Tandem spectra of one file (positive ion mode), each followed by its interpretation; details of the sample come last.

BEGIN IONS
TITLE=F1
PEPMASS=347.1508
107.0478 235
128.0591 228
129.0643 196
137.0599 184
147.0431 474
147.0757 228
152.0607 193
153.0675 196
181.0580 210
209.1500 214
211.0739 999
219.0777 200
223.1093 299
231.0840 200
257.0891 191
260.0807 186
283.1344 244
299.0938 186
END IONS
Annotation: Precursor loses CH2O2 + H2O to 283.1344. Small ions: 147.0757 C5H11N2O3+. Observed at 174 s.

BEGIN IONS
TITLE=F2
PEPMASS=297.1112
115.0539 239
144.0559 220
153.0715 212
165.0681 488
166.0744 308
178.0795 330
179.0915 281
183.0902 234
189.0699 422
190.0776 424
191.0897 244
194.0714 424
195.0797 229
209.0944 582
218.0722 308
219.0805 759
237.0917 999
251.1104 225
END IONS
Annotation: Likely formula C18H16O4 ([M+H]+, ion C18H17O4+). Observed at 195 s.

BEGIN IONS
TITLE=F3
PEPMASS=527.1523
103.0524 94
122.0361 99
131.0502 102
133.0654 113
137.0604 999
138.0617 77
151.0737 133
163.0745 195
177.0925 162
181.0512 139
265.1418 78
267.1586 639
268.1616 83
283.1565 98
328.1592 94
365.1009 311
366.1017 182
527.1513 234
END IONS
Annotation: Precursor loses C6H10O5 to 365.1009. Small ions: 137.0604 C8H9O2+. Observed at 196 s.

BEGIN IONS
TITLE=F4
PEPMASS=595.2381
119.0869 73
133.0948 113
151.0388 999 C8H7O3+
152.0427 199
161.0967 110 C11H13O+
175.0769 109
184.0732 89
193.0855 124 C11H13O3+
217.1271 90
265.1422 293 C15H21O4+
266.1492 106
291.0836 114
295.0804 133 C14H15O7+
339.1779 101 C18H27O6+
351.1759 90 C26H23O+
351.2135 94
367.2065 87 C27H27O+
593.3049 77
END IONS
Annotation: Best ion formula, uncertain: C29H39O13+. Estimated probability 0.84. Observed at 215 s.

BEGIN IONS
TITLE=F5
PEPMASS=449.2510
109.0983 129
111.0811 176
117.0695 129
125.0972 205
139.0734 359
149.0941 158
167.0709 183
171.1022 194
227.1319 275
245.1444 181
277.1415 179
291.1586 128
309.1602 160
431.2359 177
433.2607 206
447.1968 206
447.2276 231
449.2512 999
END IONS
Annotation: Small ions: 171.1022 C9H15O3+, 117.0695 C9H9+, 111.0811 C7H11O+. Observed at 238 s.

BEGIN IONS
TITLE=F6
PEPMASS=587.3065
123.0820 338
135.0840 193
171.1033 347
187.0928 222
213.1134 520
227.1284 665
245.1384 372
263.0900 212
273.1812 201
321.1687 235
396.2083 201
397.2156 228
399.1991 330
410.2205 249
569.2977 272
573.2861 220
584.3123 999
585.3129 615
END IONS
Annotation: Precursor loses H2O to 569.2977. Observed at 291 s.

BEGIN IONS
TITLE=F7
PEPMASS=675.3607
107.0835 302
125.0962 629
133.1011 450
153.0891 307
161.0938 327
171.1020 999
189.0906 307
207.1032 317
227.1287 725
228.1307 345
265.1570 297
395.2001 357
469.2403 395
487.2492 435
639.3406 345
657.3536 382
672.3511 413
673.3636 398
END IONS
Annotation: Precursor loses 2 H2O to 639.3406. Small ions: 171.1020 C9H15O3+, 133.1011 C10H13+. Observed at 295 s.

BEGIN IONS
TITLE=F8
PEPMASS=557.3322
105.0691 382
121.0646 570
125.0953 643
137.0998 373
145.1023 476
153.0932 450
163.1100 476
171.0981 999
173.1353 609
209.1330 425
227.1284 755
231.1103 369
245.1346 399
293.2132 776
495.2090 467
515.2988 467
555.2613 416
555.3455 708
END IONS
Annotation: Best ion formula, uncertain: C29H49O10+. This ion alone may not settle the call. Observed at 301 s.

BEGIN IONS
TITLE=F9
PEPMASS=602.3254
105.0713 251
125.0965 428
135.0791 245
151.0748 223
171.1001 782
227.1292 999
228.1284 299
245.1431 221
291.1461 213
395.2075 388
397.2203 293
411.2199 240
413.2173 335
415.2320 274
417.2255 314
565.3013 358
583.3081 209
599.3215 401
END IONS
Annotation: Small ions: 125.0965 C8H13O+. Observed at 301 s.

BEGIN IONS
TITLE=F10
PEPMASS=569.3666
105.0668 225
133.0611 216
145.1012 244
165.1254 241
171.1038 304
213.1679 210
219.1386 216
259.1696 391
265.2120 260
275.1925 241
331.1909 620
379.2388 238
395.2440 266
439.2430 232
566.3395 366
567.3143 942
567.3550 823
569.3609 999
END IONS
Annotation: Small ions: 145.1012 C11H13+. Observed at 336 s.

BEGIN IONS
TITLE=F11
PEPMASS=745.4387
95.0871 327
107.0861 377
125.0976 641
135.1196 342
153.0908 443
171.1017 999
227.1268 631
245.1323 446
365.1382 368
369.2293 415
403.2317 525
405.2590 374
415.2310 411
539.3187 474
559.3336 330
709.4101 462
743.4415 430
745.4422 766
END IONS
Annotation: Small ions: 107.0861 C8H11+. Observed at 344 s.

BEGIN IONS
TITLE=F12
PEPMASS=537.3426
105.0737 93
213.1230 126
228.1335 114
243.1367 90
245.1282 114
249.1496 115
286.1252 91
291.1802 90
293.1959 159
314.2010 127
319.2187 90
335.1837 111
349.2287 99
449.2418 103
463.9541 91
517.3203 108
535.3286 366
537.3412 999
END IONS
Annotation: No annotation. Observed at 365 s.

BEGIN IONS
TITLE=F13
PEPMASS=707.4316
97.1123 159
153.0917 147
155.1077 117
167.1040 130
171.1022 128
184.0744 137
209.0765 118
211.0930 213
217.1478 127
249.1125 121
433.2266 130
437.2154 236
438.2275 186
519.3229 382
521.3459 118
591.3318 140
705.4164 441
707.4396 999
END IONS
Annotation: Small ions: 171.1022 C9H15O3+, 153.0917 C9H13O2+. Observed at 394 s.

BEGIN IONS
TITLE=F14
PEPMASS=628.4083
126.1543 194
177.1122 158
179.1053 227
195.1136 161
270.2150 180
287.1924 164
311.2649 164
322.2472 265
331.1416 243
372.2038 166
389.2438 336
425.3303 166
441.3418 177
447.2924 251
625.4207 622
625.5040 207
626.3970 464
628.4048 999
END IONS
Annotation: Precursor loses C8H13NO5 to 425.3303. Observed at 425 s.

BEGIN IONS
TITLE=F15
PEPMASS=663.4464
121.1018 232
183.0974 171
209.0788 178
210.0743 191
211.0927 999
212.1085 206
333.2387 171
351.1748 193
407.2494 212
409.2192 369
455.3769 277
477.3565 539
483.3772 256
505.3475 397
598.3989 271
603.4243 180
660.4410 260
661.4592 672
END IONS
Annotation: Precursor loses C2H4O2 to 603.4243. Small ions: 121.1018 C9H13+. Observed at 463 s.

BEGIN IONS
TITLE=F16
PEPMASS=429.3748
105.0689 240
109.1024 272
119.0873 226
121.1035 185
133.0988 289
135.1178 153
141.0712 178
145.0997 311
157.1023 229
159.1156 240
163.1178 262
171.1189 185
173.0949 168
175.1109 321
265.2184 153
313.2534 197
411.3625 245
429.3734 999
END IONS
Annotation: The ion is C29H49O2+. This scan alone may not settle the call. Observed at 489 s.

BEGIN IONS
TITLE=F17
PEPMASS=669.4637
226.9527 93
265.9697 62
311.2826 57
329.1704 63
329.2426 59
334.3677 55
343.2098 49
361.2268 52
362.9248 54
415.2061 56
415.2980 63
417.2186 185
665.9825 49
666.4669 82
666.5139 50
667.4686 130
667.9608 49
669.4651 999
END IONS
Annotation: No annotation. Observed at 509 s.

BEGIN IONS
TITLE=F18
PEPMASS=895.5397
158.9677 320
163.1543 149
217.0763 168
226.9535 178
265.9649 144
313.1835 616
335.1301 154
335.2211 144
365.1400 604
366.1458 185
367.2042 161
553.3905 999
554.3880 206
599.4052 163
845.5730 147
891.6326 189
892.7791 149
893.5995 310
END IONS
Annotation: Small ions: 163.1543 C6H19N4O+. Observed at 521 s.

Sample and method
Source given for the study: Homo sapiens
Acquired on: maXis
Preparation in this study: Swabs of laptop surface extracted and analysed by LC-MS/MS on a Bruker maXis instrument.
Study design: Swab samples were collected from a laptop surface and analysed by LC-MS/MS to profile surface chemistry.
Material: laptop surface swab
Setting: laptop surface
Study: laptop v3
